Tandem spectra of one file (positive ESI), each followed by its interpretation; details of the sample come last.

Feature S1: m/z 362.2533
[55.0551,999] "C4H7+", [67.0550,643] "C5H7+", [83.0860,509] "C6H11+", [109.1015,395] "C8H13+", [81.0705,370] "C6H9+", [97.1015,361] "C7H13+", [71.0498,338] "C4H7O+", [79.0548,331] "C6H7+", [69.0705,318] "C5H9+", [93.0702,290] "C7H9+", [95.0859,276] "C7H11+", [107.0858,211] "C8H11+", [57.0344,149] "C3H5O+", [69.0340,141] "C4H5O+", [91.0547,123] "C7H7+", [55.0186,117] "C3H3O+", [85.0289,106] "C4H5O2+", [73.0289,105] "C3H5O2+", [105.0698,105] "C8H9+", [127.1116,91] "C8H15O+", [125.0962,88] "C8H13O+", [121.1012,87], [85.0653,85] "C5H9O+", [121.0648,83] "C8H9O+", [86.0969,82], [119.0853,80] "C9H11+", [83.0495,77] "C5H7O+", [113.0963,70] "C7H13O+"
Assignment: Likely formula C18H32O6 ([M+NH4]+, ion C18H36NO6+). Estimated probability 0.77. Elutes at 341 s.

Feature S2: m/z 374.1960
[165.0544,999] "C9H9O3+", [119.0492,617] "C8H7O+", [105.0701,128] "C8H9+", [95.0859,91] "C7H11+", [166.0578,89], [81.0704,82] "C6H9+", [191.1791,72] "C14H23+", [85.0653,52] "C5H9O+", [109.1013,50] "C8H13+", [67.0549,50] "C5H7+", [120.0525,50], [86.0969,49] "C5H12N+", [221.1168,31]
Assignment: Best ion formula, uncertain: C21H28NO5+. Estimated probability 0.80. Elutes at 341 s.

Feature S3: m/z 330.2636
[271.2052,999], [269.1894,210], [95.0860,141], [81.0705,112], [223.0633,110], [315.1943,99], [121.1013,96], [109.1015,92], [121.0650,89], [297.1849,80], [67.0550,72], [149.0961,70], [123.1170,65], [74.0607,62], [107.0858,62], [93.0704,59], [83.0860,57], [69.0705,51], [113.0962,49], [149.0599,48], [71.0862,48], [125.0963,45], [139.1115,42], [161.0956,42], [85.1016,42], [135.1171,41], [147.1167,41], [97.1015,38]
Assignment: Likely formula C18H32O4 ([M+NH4]+, ion C18H36NO4+). Much of the strong signal is not assigned to this ion. Elutes at 342 s.

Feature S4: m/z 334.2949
[83.0861,999] "C6H11+", [97.1015,925] "C7H13+", [69.0706,689] "C5H9+", [95.0859,650] "C7H11+", [245.2260,637] "C18H29+ loss of H11NO4", [155.1428,600] "C10H19O+", [141.1272,595] "C9H17O+", [81.0704,588] "C6H9+", [111.1170,578] "C8H15+", [263.2368,526] "C18H31O+ loss of H9NO3", [109.1013,495] "C8H13+", [272.2083,470], [71.0862,443] "C5H11+", [123.1169,430] "C9H15+", [57.0707,422] "C4H9+", [133.1008,318] "C10H13+", [121.1014,305], [162.1269,290], [161.1323,280] "C12H17+", [135.1168,274], [281.2478,271] "C18H33O2+ loss of 2 H2O + NH3", [67.0549,268] "C5H7+", [253.2521,258] "C17H33O+ loss of CH7NO3", [147.1167,255] "C11H15+", [125.1326,253] "C9H17+", [179.1427,245] "C12H19O+", [107.0857,239] "C8H11+", [165.1270,236] "C11H17O+"
Assignment: [M+NH4]+ of C18H36O4; probably 9,10-Dihydroxystearic acid, CCCCCCCCC(O)C(O)CCCCCCCC(=O)O or a near isomer. Likely class: Fatty Acyls. Estimated probability 0.89. Elutes at 345 s.
Ranked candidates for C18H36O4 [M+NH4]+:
  9,10-Dihydroxystearic acid, CCCCCCCCC(O)C(O)CCCCCCCC(=O)O 0.48
  9,18-dihydroxyoctadecanoic acid, O=C(O)CCCCCCCC(O)CCCCCCCCCO 0.05
  10,11-dihydroxy stearic acid, CCCCCCCC(O)C(O)CCCCCCCCC(=O)O 0.04
  10,18-dihydroxyoctadecanoic acid, O=C(O)CCCCCCCCC(O)CCCCCCCCO 0.04
  8,10-dihydroxyoctadecanoic acid, CCCCCCCCC(O)CC(O)CCCCCCC(=O)O 0.03
  not listed 0.36

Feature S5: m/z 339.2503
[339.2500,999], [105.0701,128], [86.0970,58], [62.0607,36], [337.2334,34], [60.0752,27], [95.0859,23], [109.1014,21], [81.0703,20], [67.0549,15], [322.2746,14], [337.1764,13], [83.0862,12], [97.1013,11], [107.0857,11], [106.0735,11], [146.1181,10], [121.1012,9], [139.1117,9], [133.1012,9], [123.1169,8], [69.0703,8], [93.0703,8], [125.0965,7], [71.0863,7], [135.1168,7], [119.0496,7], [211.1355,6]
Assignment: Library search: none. No formula scored well. Fragments with one fitting formula: 146.1181 C7H16NO2+, 139.1117 C9H15O+, 133.1012 C10H13+, 125.0965 C8H13O+, 123.1169 C9H15+, 109.1014 C8H13+, 107.0857 C8H11+, 105.0701 C8H9+, 97.1013 C7H13+, 95.0859 C7H11+, 93.0703 C7H9+, 86.0970 C5H12N+, 81.0703 C6H9+, 69.0703 C5H9+. Elutes at 345 s.

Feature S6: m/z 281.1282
[281.1280,999] "C17H17N2O2+ precursor", [120.0445,539] "C7H6NO+", [134.0963,263] "C9H12N+", [81.0704,161] "C6H9+", [95.0859,159] "C7H11+", [83.0861,105] "C6H11+", [69.0705,100] "C5H9+", [71.0862,98] "C5H11+", [109.1014,88], [97.1016,81], [67.0549,74] "C5H7+", [57.0707,73] "C4H9+", [148.0389,53] "C8H6NO2+", [121.0478,53], [123.1170,49], [160.0753,36] "C10H10NO+", [133.1011,35] "C10H13+", [91.0546,35] "C7H7+", [121.1012,34], [85.1016,34], [111.1171,33], [137.1323,33], [107.0859,32] "C8H11+", [147.1167,32], [161.1323,29], [141.1272,28], [245.2255,28], [149.1324,26]
Assignment: [M+H]+ of C17H16N2O2; probably cyclopeptine, CN1C(=O)c2ccccc2NC(=O)C1Cc1ccccc1 or a near isomer. Estimated probability 0.77. Elutes at 346 s.
Ranked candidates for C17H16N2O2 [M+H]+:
  cyclopeptine, CN1C(=O)c2ccccc2NC(=O)C1Cc1ccccc1 0.34
  not listed 0.66

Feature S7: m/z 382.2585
[160.1330,999] "C8H18NO2+", [86.0969,394] "C5H12N+", [163.1115,122] "C11H15O+", [161.1365,82], [121.1012,48], [205.1220,44] "C13H17O2+", [181.1222,36], [145.1009,34], [290.2112,31], [382.2595,30] "C21H36NO5+ precursor"
Assignment: Likely formula C21H35NO5 ([M+H]+, ion C21H36NO5+). Likely class: Carboxylic acids and derivatives. Estimated probability 0.71. Elutes at 346 s.

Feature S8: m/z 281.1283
[281.1281,999] "C17H17N2O2+ precursor", [120.0445,544] "C7H6NO+", [134.0963,281] "C9H12N+", [81.0705,187] "C6H9+", [95.0859,170] "C7H11+", [67.0550,122] "C5H7+", [109.1014,93], [123.1169,56], [83.0861,52] "C6H11+", [148.0393,47] "C8H6NO2+", [91.0547,44] "C7H7+", [160.0755,43] "C10H10NO+", [69.0706,36] "C5H9+", [97.1016,33], [137.1327,31], [121.1014,30], [121.0480,30], [145.1013,29] "C11H13+", [57.0707,25] "C4H9+", [71.0863,25] "C5H11+", [135.1000,23], [245.2265,22], [133.1015,21], [107.0857,20], [279.2306,20], [93.0702,20], [147.1165,20], [82.0739,19]
Assignment: Tentatively cyclopeptine, CN1C(=O)c2ccccc2NC(=O)C1Cc1ccccc1 (C17H16N2O2, [M+H]+). This scan alone may not settle the call. Estimated probability 0.51. Elutes at 354 s.
Ranked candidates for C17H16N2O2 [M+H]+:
  cyclopeptine, CN1C(=O)c2ccccc2NC(=O)C1Cc1ccccc1 0.51
  not listed 0.49

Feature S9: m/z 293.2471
[95.0859,999] "C7H11+", [109.1014,921] "C8H13+", [81.0704,837] "C6H9+", [149.1323,797] "C11H17+", [207.2104,759] "C15H27+ loss of C4H6O2", [69.0706,720] "C5H9+", [71.0862,623] "C5H11+", [57.0707,615] "C4H9+", [83.0861,583] "C6H11+", [135.1167,568], [121.1013,543], [107.0858,521] "C8H11+", [123.1169,521] "C9H15+", [97.1016,474] "C7H13+", [163.1478,471] "C12H19+", [149.0960,447] "C10H13O+", [93.0703,363] "C7H9+", [137.1324,326] "C10H17+", [163.1116,322] "C11H15O+", [125.0961,319] "C8H13O+", [177.1272,310] "C12H17O+", [111.1171,245] "C8H15+", [177.1634,242] "C13H21+", [85.1017,212] "C6H13+", [67.0549,209] "C5H7+", [247.2416,196] "C18H31+ loss of CH2O2", [275.1999,192], [133.1011,191] "C10H13+"
Assignment: Tentatively the lipid FA 18:3 methyl ester (C19H32O2, [M+H]+). Estimated probability 0.79. Elutes at 356 s.

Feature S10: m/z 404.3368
[148.0967,999] "C6H14NO3+", [60.0452,319] "C2H6NO+", [86.0605,315] "C4H8NO+", [318.2993,119], [404.3367,111] "C22H46NO5+ precursor", [84.0449,104] "C4H6NO+", [300.2895,101] "C18H38NO2+", [87.0447,80] "C4H7O2+", [282.2793,75] "C18H36NO+", [102.0552,71] "C4H8NO2+", [132.1019,71] "C6H14NO2+", [342.2993,70], [324.2894,69] "C20H38NO2+ loss of C2H8O3", [146.0809,61] "C6H12NO3+", [105.0701,56] "C8H9+", [86.0966,55] "C5H12N+", [95.0857,45] "C7H11+", [306.2785,41], [149.0997,40], [121.0648,31], [319.3028,31]
Assignment: Likely formula C22H45NO5 ([M+H]+, ion C22H46NO5+). Estimated probability 0.81. Elutes at 358 s.

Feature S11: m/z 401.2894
[73.0291,999] "C3H5O2+", [95.0859,497] "C7H11+", [81.0705,419] "C6H9+", [109.1014,277] "C8H13+", [67.0549,242] "C5H7+", [293.2466,179], [123.1169,168] "C9H15+", [137.1323,131] "C10H17+", [83.0861,85] "C6H11+", [173.1325,74] "C13H17+", [151.1478,73] "C11H19+", [69.0706,70] "C5H9+", [97.1015,57] "C7H13+", [121.1015,57], [135.1165,56], [223.1689,44] "C14H23O2+", [209.1540,41] "C13H21O2+", [116.0707,41], [82.0737,39], [187.1477,39], [294.2512,38], [149.1325,37], [107.0856,36], [275.2357,33], [147.1162,33], [165.1635,32], [237.1843,31], [119.0856,30]
Assignment: Likely formula C22H40O6 ([M+H]+, ion C22H41O6+). Likely class: Fatty Acyls. Estimated probability 0.78. Elutes at 363 s.

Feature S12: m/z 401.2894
[73.0291,999] "C3H5O2+", [95.0860,526] "C7H11+", [81.0705,458] "C6H9+", [109.1014,276] "C8H13+", [67.0549,234] "C5H7+", [293.2470,187] "C19H33O2+", [123.1171,150] "C9H15+", [137.1325,134] "C10H17+", [83.0860,90] "C6H11+", [151.1477,72] "C11H19+", [69.0706,65] "C5H9+", [173.1320,60] "C13H17+", [121.1014,56], [97.1018,54] "C7H13+", [107.0858,52] "C8H11+", [209.1540,52] "C13H21O2+", [294.2505,48], [223.1691,47] "C14H23O2+", [149.1324,44] "C11H17+", [187.1483,42] "C14H19+", [159.1164,40], [135.1169,39], [93.0702,36], [133.1010,34], [74.0324,32], [96.0892,32], [275.2361,30]
Assignment: Likely formula C22H40O6 ([M+H]+, ion C22H41O6+). Likely class: Fatty Acyls. Estimated probability 0.78. Elutes at 367 s.

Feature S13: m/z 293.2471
[95.0859,999] "C7H11+", [81.0704,946] "C6H9+", [67.0549,577] "C5H7+", [109.1014,494] "C8H13+", [277.2157,390] "C18H29O2+ loss of CH4", [93.0702,379] "C7H9+", [111.0807,346] "C7H11O+", [123.1169,296] "C9H15+", [293.2470,274] "C19H33O2+ precursor", [121.1012,271], [83.0861,264] "C6H11+", [107.0858,244] "C8H11+", [69.0706,242] "C5H9+", [135.1167,235], [133.1012,228] "C10H13+", [137.1323,200] "C10H17+", [221.1171,185], [149.1322,182] "C11H17+", [269.1051,180], [79.0547,165] "C6H7+", [57.0707,163] "C4H9+", [151.1114,156] "C10H15O+", [99.0808,154] "C6H11O+", [139.1116,150] "C9H15O+", [71.0862,148] "C5H11+", [55.0550,140] "C4H7+", [147.1167,134] "C11H15+", [125.0960,134] "C8H13O+"
Assignment: Tentatively the lipid FA 18:3 methyl ester (C19H32O2, [M+H]+). Estimated probability 0.81. Elutes at 369 s.

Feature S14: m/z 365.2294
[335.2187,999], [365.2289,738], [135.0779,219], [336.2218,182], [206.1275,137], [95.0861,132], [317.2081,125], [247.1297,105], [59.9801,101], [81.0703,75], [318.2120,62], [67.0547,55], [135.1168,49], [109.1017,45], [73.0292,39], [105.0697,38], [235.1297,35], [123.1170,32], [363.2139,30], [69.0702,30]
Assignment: Ion formula C19H34NaO5+; adduct and structure open. This ion alone may not settle the call. Elutes at 369 s.

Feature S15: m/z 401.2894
[73.0291,999] "C3H5O2+", [95.0859,357] "C7H11+", [81.0704,335] "C6H9+", [109.1014,196] "C8H13+", [67.0550,171] "C5H7+", [123.1170,112] "C9H15+", [293.2469,107], [296.2938,100], [137.1324,75] "C10H17+", [83.0860,66] "C6H11+", [69.0706,64] "C5H9+", [173.1324,64] "C13H17+", [121.1012,49], [135.1166,49], [151.1484,46] "C11H19+", [149.1320,45] "C11H17+", [209.1530,44] "C13H21O2+", [107.0857,42] "C8H11+", [119.0492,41] "C8H7O+", [93.0703,40], [97.1016,40], [275.2351,38], [132.1020,36], [147.1167,35], [74.0324,32], [187.1487,32], [159.1171,31], [257.2278,31]
Assignment: Likely formula C22H40O6 ([M+H]+, ion C22H41O6+). Likely class: Fatty Acyls. Estimated probability 0.78. Elutes at 371 s.

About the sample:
Organisms in the study include: Alternaria sp. CIGOM4, Penicillium echinulatum CONTIG4, Biatriospora sp. CIGOM2, Penicillium sp. CIGOM10
Mass spectrometer: Q Exactive Plus
Extract: methanol-chloroform 1:1, defatted with hexane
Material: fungal solid rice culture extract
Title: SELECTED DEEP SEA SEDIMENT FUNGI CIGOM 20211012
Keywords: marine fungi, deep-sea sediments, metabolomics
MassIVE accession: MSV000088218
